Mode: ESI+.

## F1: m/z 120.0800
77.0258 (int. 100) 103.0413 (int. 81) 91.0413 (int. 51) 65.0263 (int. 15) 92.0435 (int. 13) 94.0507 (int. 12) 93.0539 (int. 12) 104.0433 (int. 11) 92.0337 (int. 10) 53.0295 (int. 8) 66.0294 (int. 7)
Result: Best ion formula, uncertain: C8H10N+. A better scan would help confirm this. tR 79 s.

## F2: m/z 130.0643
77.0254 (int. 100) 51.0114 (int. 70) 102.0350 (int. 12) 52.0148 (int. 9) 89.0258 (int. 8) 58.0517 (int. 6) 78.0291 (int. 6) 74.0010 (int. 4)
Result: The ion is C9H8N+. A better scan would help confirm this. tR 80 s.

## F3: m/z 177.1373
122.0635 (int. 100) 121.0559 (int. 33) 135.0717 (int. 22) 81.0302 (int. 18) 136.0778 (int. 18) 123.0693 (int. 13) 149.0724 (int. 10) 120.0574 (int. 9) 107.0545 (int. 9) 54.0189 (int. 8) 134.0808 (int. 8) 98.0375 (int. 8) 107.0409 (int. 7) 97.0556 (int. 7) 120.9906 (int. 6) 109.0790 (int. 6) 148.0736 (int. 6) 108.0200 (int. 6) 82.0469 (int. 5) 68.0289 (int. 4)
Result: Best ion formula, uncertain: C11H17N2+. Some main peaks are unassigned, so the spectrum may be mixed. tR 82 s.

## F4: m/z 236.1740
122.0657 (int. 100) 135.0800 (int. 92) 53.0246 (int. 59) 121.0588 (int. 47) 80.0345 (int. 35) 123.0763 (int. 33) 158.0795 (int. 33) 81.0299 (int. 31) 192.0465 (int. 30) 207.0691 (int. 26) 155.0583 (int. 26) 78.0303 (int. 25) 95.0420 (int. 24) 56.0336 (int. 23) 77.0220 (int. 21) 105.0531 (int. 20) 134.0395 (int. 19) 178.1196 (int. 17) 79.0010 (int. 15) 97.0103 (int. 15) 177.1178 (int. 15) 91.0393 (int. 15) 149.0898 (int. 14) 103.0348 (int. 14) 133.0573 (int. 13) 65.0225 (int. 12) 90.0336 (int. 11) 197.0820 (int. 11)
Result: Unassigned. tR 83 s.

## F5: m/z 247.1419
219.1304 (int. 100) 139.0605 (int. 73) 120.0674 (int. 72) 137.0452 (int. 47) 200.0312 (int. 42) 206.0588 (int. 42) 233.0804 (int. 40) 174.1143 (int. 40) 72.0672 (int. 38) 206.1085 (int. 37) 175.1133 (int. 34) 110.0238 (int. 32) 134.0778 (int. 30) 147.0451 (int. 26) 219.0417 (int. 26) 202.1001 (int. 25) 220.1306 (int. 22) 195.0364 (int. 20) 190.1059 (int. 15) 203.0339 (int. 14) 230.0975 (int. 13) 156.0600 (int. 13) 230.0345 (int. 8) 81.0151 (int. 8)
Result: Best ion formula, uncertain: C14H19N2O2+. A better scan would help confirm this. tR 83 s.

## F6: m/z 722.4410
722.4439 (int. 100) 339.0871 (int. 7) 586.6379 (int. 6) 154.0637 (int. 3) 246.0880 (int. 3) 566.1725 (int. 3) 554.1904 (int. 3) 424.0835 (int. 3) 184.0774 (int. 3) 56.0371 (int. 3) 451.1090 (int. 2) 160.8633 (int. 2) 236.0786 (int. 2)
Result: Best ion formula, uncertain: C39H64NO11+. A better scan would help confirm this. tR 85 s.

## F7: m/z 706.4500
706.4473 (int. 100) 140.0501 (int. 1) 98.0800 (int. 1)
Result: Likely beta-Chaconine, CC1CCC2C(C)C3C(CC4C5CC=C6CC(OC7OC(CO)C(O)C(O)C7OC7OC(C)C(O)C(O)C7O)CCC6(C)C5CCC43C)N2C1 or a close isomer (C39H63NO10, [M+H]+). A better scan would help confirm this. tR 86 s.
Candidates for C39H63NO10 [M+H]+, with the chance of each: beta-Chaconine, CC1CCC2C(C)C3C(CC4C5CC=C6CC(OC7OC(CO)C(O)C(O)C7OC7OC(C)C(O)C(O)C7O)CCC6(C)C5CCC43C)N2C1 13%; CC1CCC(C(C)C2(C)CCC3C2=CCC2C3CC=C3CC(OC4OC(CO)C(O)C(O)C4OC4OC(C)C(O)C(O)C4O)CCC32C)NC1 6%; beta2-Chaconine, CC1CCC2C(C)C3C(CC4C5CC=C6CC(OC7OC(CO)C(OC8OC(C)C(O)C(O)C8O)C(O)C7O)CCC6(C)C5CCC43C)N2C1 5%; CC1CCC2C(C)C3C(CC4C5CC=C6CC(OC7OC(COC8OC(C)C(O)C(O)C8O)C(O)C(O)C7O)CCC6(C)C5CCC43C)N2C1 (in silico) 3%; something else 73%

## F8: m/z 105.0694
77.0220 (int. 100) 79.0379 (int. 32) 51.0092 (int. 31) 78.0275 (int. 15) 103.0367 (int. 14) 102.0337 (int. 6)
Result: Best ion formula, uncertain: C8H9+. A better scan would help confirm this. Some main peaks are unassigned, so the spectrum may be mixed. tR 90 s.

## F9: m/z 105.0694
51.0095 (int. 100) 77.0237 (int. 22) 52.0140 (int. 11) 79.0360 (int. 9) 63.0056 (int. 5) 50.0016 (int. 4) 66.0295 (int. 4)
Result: Best ion formula, uncertain: C8H9+. Some main peaks are unassigned, so the spectrum may be mixed. tR 90 s.

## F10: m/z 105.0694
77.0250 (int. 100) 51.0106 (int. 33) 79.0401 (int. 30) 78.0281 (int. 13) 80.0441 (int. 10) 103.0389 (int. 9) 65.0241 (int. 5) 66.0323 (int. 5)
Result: Best ion formula, uncertain: C8H9+. A better scan would help confirm this. Some main peaks are unassigned, so the spectrum may be mixed. tR 92 s.

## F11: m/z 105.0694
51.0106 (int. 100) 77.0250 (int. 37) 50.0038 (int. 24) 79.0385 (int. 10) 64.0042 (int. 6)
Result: Best ion formula, uncertain: C8H9+. A better scan would help confirm this. Some main peaks are unassigned, so the spectrum may be mixed. tR 92 s.

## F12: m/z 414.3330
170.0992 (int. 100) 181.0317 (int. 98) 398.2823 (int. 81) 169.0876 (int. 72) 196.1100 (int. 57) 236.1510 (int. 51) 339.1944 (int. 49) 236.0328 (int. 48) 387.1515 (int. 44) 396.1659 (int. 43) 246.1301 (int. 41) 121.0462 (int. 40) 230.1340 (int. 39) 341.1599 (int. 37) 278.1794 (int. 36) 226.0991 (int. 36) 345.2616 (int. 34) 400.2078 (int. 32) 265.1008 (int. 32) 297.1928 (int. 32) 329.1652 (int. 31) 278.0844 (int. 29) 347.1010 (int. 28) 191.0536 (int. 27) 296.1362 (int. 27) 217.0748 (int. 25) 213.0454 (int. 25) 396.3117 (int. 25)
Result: Best ion formula, uncertain: C27H44NO2+. A better scan would help confirm this. tR 92 s.

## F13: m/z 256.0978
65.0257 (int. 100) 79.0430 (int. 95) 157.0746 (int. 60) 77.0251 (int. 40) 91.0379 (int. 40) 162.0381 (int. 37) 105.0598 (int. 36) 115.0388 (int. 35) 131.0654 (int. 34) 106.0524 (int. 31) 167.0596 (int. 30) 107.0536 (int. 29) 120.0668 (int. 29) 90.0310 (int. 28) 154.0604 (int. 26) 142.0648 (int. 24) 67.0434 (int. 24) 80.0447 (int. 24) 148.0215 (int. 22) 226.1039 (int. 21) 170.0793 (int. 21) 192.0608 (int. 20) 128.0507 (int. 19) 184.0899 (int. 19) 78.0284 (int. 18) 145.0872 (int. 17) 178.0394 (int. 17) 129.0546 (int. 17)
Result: Small ions: 142.0648 C10H8N+, 115.0388 C5H7O3+, 91.0379 C3H7O3+. tR 93 s.

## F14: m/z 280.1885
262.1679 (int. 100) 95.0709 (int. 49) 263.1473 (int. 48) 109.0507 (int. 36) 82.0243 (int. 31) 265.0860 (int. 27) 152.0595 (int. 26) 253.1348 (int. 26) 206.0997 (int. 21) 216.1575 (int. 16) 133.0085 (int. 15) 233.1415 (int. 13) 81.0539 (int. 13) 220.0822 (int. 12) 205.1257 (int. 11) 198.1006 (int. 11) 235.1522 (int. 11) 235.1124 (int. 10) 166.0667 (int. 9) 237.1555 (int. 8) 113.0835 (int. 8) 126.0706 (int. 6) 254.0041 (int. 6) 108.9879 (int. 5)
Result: The ion is C16H26NO3+. A better scan would help confirm this. tR 95 s.

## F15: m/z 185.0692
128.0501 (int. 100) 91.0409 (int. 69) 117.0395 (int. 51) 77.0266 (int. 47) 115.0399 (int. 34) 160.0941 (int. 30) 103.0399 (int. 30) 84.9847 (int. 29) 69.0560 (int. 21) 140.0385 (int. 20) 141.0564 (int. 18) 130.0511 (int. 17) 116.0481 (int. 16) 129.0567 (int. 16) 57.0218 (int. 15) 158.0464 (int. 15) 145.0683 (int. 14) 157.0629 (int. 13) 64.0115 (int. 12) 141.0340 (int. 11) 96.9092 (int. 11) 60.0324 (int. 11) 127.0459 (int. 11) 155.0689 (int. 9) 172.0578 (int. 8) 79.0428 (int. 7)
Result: Ion C11H9N2O+, likely [M+H]+ of C11H8N2O; structure open. A better scan would help confirm this. tR 95 s.

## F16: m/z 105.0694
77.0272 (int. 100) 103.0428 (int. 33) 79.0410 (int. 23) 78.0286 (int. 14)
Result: Best ion formula, uncertain: C8H9+. A better scan would help confirm this. tR 96 s.

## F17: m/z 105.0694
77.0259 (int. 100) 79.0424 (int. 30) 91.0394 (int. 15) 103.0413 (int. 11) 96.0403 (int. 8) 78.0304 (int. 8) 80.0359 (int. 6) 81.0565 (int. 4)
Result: Best ion formula, uncertain: C8H9+. A better scan would help confirm this. tR 98 s.

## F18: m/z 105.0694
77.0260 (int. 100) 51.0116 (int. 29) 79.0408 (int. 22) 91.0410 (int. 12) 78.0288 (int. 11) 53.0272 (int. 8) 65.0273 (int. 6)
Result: Best ion formula, uncertain: C8H9+. A better scan would help confirm this. Some main peaks are unassigned, so the spectrum may be mixed. tR 98 s.

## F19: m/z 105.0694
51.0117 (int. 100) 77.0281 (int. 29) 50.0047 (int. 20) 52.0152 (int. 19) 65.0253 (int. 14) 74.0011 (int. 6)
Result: Best ion formula, uncertain: C8H9+. Some main peaks are unassigned, so the spectrum may be mixed. tR 98 s.

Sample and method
Species: Antarctic bacteria
MS platform: Agilent QTOF
Treatment: untreated control
Medium: GYA
Data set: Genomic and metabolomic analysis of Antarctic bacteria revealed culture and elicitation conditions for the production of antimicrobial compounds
